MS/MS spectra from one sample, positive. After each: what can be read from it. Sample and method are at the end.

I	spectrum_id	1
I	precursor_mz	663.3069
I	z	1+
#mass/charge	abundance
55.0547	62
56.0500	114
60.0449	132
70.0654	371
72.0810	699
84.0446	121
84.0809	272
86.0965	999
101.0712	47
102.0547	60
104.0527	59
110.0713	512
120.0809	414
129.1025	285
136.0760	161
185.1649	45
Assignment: Low-mass fragments fit 136.0760 C8H10NO+, 129.1025 C6H13N2O+, 120.0809 C8H10N+, 110.0713 C5H8N3+, 102.0547 C4H8NO2+, 86.0965 C5H12N+, 84.0809 C5H10N+, 84.0446 C4H6NO+, 72.0810 C4H10N+, 70.0654 C4H8N+, 60.0449 C2H6NO+, 56.0500 C3H6N+, 55.0547 C4H7+. Commonly read as 136.0760 (tyrosine immonium), 120.0809 (phenylalanine immonium), 110.0713 (histidine immonium), though other structures fit. Formula candidates: C28H47N4O14+ 0.10. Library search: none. RT 4.8 min.

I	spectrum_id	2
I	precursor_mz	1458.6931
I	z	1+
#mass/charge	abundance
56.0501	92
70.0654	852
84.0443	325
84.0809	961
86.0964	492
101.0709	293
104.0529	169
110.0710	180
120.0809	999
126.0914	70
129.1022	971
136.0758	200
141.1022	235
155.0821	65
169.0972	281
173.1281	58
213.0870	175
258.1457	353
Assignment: Low-mass fragments fit 169.0972 C8H13N2O2+, 155.0821 C7H11N2O2+, 141.1022 C7H13N2O+, 136.0758 C8H10NO+, 129.1022 C6H13N2O+, 126.0914 C7H12NO+, 120.0809 C8H10N+, 110.0710 C5H8N3+, 101.0709 C4H9N2O+, 86.0964 C5H12N+, 84.0809 C5H10N+, 84.0443 C4H6NO+, 70.0654 C4H8N+, 56.0501 C3H6N+. Commonly read as 136.0758 (tyrosine immonium), 120.0809 (phenylalanine immonium), 110.0710 (histidine immonium), though other structures fit. No formula scored well. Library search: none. RT 4.9 min.

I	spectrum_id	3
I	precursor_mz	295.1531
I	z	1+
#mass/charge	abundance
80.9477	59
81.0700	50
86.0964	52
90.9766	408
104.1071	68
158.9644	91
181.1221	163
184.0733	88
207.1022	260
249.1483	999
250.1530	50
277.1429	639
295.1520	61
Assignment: Tentative composition C16H23O5+. Confidence 0.67. RT 5.4 min.
Peak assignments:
  295.1520 precursor
  277.1429 C16H21O4+ (H2O lost)
  249.1483 C15H21O3+ (CH2O2 lost)
  207.1022 C12H15O3+ (C4H8O2 lost)
  181.1221 C11H17O2+
  81.0700 C6H9+
